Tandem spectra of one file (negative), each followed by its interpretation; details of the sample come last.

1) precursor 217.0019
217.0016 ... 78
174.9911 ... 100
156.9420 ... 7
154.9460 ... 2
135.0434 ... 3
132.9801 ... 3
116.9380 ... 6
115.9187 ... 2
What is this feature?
Ranked ion formulas (unconfirmed): C6H6N2O5P- (score 0.14, explains 44%). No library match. Retention time: 12.2 min. Collision energy 30.

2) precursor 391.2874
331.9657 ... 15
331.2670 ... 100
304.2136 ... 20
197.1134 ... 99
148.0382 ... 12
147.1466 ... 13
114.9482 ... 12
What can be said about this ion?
Tentative composition C24H39O4-. This scan alone may not settle the call. Some main peaks are unassigned, so the spectrum may be mixed. Retention time: 12.2 min. Collision energy 30.

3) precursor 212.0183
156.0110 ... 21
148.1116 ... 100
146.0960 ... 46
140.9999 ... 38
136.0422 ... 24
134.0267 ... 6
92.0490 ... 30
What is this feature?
Formula: undetermined. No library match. The spectrum may be mixed. Retention time: 12.2 min. Collision energy 30.

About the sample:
Species: Homo sapiens
MS platform: Thermo Q Exactive Plus Orbitrap
Study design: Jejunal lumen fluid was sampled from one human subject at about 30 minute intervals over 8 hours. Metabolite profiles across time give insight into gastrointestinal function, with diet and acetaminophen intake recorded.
Sample: method: CSH, negative mode; material: jejunum lumen supernatant; time: time point 1; factor: Time point 1
Study: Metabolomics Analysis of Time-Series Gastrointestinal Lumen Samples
